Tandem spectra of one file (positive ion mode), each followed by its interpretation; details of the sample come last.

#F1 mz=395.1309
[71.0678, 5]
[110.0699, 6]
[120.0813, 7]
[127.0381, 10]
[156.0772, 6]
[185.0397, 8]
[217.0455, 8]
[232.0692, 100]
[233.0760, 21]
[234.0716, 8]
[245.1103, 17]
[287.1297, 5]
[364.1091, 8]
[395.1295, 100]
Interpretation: [M+Na]+ of C17H24O9; probably Syringin, COc1cc(C=CCO)cc(OC)c1OC1OC(CO)C(O)C(O)C1O or a near isomer. Likely class: Organooxygen compounds. Confidence 0.87. tR 3.3 min.
Chance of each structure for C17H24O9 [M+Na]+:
  Syringin, COc1cc(C=CCO)cc(OC)c1OC1OC(CO)C(O)C(O)C1O: 87%
  none of these: 13%
Peaks:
  395.1295 C17H24NaO9+ precursor
  232.0692 C11H13NaO4+•
  217.0455 C10H10NaO4+
  127.0381 C6H7O3+

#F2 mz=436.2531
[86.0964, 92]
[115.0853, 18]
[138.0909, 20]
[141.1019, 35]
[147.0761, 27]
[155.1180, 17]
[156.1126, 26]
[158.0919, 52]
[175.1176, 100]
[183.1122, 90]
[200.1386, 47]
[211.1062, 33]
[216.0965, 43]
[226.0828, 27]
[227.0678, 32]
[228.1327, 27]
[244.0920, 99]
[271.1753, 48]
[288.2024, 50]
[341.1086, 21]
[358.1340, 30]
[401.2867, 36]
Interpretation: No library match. No formula scored well. By mass alone: 158.0919 C6H12N3O2+, 156.1126 C7H14N3O+, 155.1180 C8H15N2O+, 147.0761 C5H11N2O3+, 141.1019 C7H13N2O+, 138.0909 C8H12NO+, 86.0964 C5H12N+. Possible markers: 86.0964 (leucine or isoleucine immonium). tR 3.7 min.

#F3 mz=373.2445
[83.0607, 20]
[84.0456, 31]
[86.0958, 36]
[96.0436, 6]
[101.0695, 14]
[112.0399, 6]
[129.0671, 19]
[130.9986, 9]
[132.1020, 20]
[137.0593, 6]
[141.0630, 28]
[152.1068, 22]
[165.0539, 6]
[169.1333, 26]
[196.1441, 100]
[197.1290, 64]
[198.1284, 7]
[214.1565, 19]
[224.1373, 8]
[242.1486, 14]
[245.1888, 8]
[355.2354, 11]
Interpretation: Tentatively Gln-Leu-Ile, CCC(C)C(NC(=O)C(CC(C)C)NC(=O)C(N)CCC(N)=O)C(=O)O or a related isomer (C17H32N4O5, [M+H]+). Confidence 0.52. tR 3.8 min.
Chance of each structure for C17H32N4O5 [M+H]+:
  Gln-Ile-Leu, CCC(C)C(NC(=O)C(N)CCC(N)=O)C(=O)NC(CC(C)C)C(=O)O: 13%
  Gln-Leu-Leu, CC(C)CC(NC(=O)C(CC(C)C)NC(=O)C(N)CCC(N)=O)C(=O)O: 12%
  Gln-Leu-Ile, CCC(C)C(NC(=O)C(CC(C)C)NC(=O)C(N)CCC(N)=O)C(=O)O: 8%
  Gln-Ile-Ile, CCC(C)C(NC(=O)C(NC(=O)C(N)CCC(N)=O)C(C)CC)C(=O)O: 6%
  none of these: 61%
Peaks:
  242.1486 C11H20N3O3+
  196.1441 C10H18N3O+
  169.1333 C9H17N2O+
  165.0539 C9H9O3+
  152.1068 C9H14NO+
  137.0593 C8H9O2+
  132.1020 C6H14NO2+
  101.0695 C4H9N2O+
  96.0436 C5H6NO+
  86.0958 C5H12N+
  83.0607 C4H7N2+

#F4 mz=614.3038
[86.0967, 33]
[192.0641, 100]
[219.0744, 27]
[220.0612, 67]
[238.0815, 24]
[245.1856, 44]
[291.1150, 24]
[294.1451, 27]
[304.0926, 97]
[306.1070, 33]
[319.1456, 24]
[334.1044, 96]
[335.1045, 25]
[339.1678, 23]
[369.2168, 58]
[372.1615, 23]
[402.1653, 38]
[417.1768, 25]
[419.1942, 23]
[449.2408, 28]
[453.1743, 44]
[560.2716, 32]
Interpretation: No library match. No formula scored well. Losses from the precursor: 3 H2O to 560.2716. By mass alone: 86.0967 C5H12N+. Possible markers: 86.0967 (leucine or isoleucine immonium). tR 4.1 min.

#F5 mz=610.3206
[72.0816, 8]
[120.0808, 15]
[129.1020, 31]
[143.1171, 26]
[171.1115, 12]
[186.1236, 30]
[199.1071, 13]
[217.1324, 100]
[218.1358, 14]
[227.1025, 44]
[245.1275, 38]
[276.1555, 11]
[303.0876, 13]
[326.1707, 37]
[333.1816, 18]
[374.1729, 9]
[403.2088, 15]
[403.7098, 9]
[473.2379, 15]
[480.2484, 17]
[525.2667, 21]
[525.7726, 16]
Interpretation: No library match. No formula scored well. By mass alone: 129.1020 C6H13N2O+, 120.0808 C8H10N+. Possible markers: 120.0808 (phenylalanine immonium). tR 4.4 min.

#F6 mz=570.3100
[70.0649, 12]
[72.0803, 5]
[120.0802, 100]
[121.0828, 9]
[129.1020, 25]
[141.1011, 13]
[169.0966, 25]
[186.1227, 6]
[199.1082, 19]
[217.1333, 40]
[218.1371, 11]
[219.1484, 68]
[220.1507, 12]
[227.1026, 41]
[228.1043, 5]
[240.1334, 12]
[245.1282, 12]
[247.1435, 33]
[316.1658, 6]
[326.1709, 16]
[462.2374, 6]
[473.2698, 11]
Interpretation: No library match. No formula scored well. By mass alone: 169.0966 C8H13N2O2+, 129.1020 C6H13N2O+, 120.0802 C8H10N+, 72.0803 C4H10N+, 70.0649 C4H8N+. Possible markers: 120.0802 (phenylalanine immonium). tR 4.5 min.

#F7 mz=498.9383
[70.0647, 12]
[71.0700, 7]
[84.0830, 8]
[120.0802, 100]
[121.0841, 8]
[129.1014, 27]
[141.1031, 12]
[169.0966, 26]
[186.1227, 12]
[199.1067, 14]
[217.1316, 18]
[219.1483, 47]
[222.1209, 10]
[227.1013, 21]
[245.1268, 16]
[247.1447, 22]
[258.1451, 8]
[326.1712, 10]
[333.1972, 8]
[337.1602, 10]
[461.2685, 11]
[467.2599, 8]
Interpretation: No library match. No formula scored well. By mass alone: 169.0966 C8H13N2O2+, 120.0802 C8H10N+, 70.0647 C4H8N+. Possible markers: 120.0802 (phenylalanine immonium). tR 4.5 min.

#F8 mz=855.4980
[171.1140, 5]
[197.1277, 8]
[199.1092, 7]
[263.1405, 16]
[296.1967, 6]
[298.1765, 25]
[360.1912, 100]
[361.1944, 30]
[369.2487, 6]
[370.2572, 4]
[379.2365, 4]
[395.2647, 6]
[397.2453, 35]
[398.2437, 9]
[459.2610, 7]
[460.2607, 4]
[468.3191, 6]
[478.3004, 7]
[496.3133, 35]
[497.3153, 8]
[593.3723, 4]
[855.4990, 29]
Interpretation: Tentatively CC(C)C(NC(=O)C(NC(=O)C1CCCN1C(=O)C(N)C(C)O)C(C)C)C(=O)NC(C(=O)N1CCCC1C(=O)N1CCCC1C(=O)NC(Cc1ccccc1)C(=O)O)C(C)C or a related isomer (C43H66N8O10, [M+H]+). Likely class: Polypeptides. Confidence 0.61. tR 4.6 min.
Chance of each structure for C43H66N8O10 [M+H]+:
  CC(C)C(NC(=O)C(NC(=O)C1CCCN1C(=O)C(N)C(C)O)C(C)C)C(=O)NC(C(=O)N1CCCC1C(=O)N1CCCC1C(=O)NC(Cc1ccccc1)C(=O)O)C(C)C: 61%
  none of these: 39%
Peaks:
  855.4990 C43H67N8O10+ precursor
  468.3191 C28H42N3O3+
  298.1765 C15H20N7+
  296.1967 C15H26N3O3+
  263.1405 C17H17N3+•
  197.1277 C10H17N2O2+

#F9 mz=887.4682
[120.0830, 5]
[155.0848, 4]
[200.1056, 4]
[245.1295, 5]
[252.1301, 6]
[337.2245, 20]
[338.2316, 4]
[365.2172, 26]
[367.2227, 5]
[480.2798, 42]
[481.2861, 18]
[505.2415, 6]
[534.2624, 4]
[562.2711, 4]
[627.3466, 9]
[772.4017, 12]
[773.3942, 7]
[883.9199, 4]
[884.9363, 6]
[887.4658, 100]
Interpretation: Likely formula C46H62N8O10 ([M+H]+, ion C46H63N8O10+). Confidence 0.72. tR 4.6 min.
Chance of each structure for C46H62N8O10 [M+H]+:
  CCC(C)C(NC(=O)C1CCCN1C(=O)CNC(=O)C1CCCN1C(=O)C(Cc1ccccc1)NC(=O)C1CCCN1C(=O)C(N)Cc1ccc(O)cc1)C(=O)N1CCCC1C(=O)O: 30%
  CC(C)CC(NC(=O)C1CCCN1C(=O)CNC(=O)C1CCCN1C(=O)C(Cc1ccccc1)NC(=O)C1CCCN1C(=O)C(N)Cc1ccc(O)cc1)C(=O)N1CCCC1C(=O)O (in silico): 3%
  none of these: 67%
Peaks:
  887.4658 C46H63N8O10+ precursor
  562.2711 C28H40N3O9+
  252.1301 C7H18N5O5+
  200.1056 C13H14NO+
  155.0848 C12H11+

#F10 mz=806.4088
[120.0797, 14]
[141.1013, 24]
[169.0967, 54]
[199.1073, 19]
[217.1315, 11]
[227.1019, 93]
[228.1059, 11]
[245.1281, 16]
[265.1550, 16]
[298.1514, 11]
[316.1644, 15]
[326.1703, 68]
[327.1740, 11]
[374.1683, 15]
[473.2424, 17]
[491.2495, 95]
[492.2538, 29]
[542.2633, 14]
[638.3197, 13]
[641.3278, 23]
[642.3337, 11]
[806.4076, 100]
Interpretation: [M+H]+ of C41H55N7O10; probably CC(N)C(=O)N1CCCC1C(=O)NC(Cc1ccccc1)C(=O)N1CCCC1C(=O)NC(CCC(=O)O)C(=O)NC(C(=O)NC(Cc1ccccc1)C(=O)O)C(C)C or a near isomer. Likely class: Carboxylic acids and derivatives. Confidence 0.74. tR 4.7 min.
Chance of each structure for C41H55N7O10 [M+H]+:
  CC(N)C(=O)N1CCCC1C(=O)NC(Cc1ccccc1)C(=O)N1CCCC1C(=O)NC(CCC(=O)O)C(=O)NC(C(=O)NC(Cc1ccccc1)C(=O)O)C(C)C: 74%
  none of these: 26%
Peaks:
  806.4076 C41H56N7O10+ precursor
  638.3197 C38H44N3O6+
  542.2633 C32H36N3O5+
  473.2424 C29H33N2O4+
  316.1644 C17H22N3O3+
  265.1550 C17H19N3+•
  245.1281 C14H17N2O2+
  227.1019 C10H15N2O4+
  217.1315 C11H15N5+•
  199.1073 C9H15N2O3+
  169.0967 C8H13N2O2+
  141.1013 C7H13N2O+
  120.0797 C8H10N+

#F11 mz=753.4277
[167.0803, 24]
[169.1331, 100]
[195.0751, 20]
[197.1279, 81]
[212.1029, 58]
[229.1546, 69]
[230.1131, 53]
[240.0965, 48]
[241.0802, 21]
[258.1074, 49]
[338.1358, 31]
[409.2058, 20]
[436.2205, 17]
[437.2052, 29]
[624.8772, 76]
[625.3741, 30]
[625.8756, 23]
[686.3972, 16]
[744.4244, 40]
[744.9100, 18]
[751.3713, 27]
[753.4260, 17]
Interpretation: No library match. No formula scored well. By mass alone: 169.1331 C9H17N2O+. tR 4.7 min.

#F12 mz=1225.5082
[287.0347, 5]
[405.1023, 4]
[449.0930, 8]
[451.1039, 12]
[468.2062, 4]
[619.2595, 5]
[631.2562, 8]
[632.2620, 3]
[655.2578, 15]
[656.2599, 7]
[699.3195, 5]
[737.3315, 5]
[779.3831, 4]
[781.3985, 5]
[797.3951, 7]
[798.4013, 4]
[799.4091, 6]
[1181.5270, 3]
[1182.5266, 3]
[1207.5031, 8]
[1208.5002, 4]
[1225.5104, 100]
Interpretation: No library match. No formula scored well. tR 4.8 min.

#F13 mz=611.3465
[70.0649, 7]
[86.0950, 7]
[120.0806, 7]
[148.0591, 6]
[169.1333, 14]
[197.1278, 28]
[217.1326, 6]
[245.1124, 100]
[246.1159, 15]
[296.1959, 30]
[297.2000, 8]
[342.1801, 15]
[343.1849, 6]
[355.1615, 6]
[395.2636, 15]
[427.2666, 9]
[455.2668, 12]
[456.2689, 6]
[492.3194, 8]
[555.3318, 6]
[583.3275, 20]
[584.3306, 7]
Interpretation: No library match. No formula scored well. By mass alone: 169.1333 C9H17N2O+, 120.0806 C8H10N+, 70.0649 C4H8N+. tR 4.8 min.

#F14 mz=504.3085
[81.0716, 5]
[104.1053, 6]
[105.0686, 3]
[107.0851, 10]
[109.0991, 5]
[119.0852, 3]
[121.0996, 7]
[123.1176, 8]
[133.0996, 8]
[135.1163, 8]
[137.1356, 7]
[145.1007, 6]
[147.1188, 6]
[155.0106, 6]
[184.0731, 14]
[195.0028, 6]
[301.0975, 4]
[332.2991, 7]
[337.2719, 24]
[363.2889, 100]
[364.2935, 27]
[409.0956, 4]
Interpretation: Composition C25H47NO7P+; not identified further. Likely class: Glycerophospholipids. This scan alone may not settle the call. Confidence 0.98. tR 7.0 min.
Peaks:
  363.2889 C23H39O3+
  337.2719 C21H37O3+
  184.0731 C5H15NO4P+
  155.0106 C3H8O5P+
  145.1007 C11H13+
  135.1163 C10H15+
  107.0851 C8H11+

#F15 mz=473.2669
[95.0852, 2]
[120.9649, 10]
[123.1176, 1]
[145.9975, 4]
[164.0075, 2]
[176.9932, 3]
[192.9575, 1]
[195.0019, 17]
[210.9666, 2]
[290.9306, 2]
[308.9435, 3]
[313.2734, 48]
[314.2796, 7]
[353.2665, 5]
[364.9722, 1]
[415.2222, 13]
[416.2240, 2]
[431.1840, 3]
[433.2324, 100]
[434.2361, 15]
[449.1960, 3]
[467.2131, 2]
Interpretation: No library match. Candidate ion formulas, none certain: C24H42O7P+ (score 0.33, explains 56%). tR 7.1 min.

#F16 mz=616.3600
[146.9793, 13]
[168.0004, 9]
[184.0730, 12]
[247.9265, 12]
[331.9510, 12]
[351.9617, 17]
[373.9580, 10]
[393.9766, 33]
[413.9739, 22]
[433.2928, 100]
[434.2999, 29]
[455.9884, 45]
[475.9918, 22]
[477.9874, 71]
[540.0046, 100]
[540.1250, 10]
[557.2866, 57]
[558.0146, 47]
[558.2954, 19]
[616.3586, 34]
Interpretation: Composition C29H56NNaO9P+; not identified further. This ion alone may not settle the call. Some main peaks are unassigned, so the spectrum may be mixed. tR 7.5 min.

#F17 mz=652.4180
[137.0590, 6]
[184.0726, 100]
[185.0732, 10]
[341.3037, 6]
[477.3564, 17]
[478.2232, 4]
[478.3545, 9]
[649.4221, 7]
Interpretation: Tentatively the lipid PS 26:0 (C32H62NO10P, [M+H]+). Confidence 0.67. tR 7.6 min.
Peaks:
  477.3564 C29H49O5+
  341.3037 C21H41O3+
  184.0726 C5H15NO4P+
  137.0590 C8H9O2+

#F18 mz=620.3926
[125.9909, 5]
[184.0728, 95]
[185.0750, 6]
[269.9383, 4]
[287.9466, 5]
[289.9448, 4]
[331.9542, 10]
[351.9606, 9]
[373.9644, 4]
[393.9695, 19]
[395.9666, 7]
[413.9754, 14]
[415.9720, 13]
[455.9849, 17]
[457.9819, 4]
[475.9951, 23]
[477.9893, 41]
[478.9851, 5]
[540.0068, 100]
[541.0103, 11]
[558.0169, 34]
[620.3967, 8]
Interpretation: Ion formula probably C31H59NO9P+. Some main peaks are unassigned, so the spectrum may be mixed. tR 7.6 min.

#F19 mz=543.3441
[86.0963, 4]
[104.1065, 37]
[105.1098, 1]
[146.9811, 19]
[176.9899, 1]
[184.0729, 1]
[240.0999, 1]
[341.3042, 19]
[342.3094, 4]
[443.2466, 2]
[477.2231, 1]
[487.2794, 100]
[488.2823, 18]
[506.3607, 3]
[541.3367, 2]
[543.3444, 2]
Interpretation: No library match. No formula scored well. Losses from the precursor: C4H8 to 487.2794. By mass alone: 104.1065 C5H14NO+. Possible markers: 104.1065 (choline). tR 7.7 min.

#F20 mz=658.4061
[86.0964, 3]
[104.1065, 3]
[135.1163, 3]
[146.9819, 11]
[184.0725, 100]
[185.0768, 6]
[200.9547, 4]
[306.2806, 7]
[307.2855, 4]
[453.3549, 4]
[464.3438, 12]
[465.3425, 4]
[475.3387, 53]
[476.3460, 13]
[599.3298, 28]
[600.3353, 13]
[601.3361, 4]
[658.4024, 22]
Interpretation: Ion formula probably C34H61NO9P+. This ion alone may not settle the call. Confidence 0.80. tR 7.9 min.
Peaks:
  658.4024 C34H61NO9P+ precursor
  599.3298 C31H52O9P+ (C3H9N lost)
  476.3460 C25H51NO5P+
  475.3387 C29H47O5+
  184.0725 C5H15NO4P+

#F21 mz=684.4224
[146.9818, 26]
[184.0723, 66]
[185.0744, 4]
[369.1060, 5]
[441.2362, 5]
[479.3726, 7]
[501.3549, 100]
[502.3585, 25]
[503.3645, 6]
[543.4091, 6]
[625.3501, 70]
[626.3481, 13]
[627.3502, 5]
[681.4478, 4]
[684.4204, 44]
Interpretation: Ion formula probably C34H64NNaO9P+. This ion alone may not settle the call. Confidence 0.66. tR 8.1 min.
Peaks:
  684.4204 C34H64NNaO9P+ precursor
  479.3726 C29H51O5+
  369.1060 C15H23NaO7P+
  146.9818 C2H5NaO4P+

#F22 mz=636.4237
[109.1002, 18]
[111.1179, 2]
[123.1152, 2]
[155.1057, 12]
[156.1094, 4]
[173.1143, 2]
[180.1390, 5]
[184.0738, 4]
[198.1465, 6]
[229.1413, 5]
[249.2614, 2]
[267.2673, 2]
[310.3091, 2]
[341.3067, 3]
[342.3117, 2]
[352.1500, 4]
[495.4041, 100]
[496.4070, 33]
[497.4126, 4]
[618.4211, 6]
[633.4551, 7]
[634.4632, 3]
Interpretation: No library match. No formula scored well. Losses from the precursor: C2H8NO4P to 495.4041. By mass alone: 109.1002 C8H13+. tR 8.6 min.

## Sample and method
Source given for the study: food metagenome
Mass spectrometer: maXis
Preparation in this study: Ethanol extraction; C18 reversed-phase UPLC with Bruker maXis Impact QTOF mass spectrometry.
Sample: material: food; extract: ethanol; method: C18 RP-UPLC, Bruker maXis Impact QTOF
Data set: ONR - Human Diet - QTOF
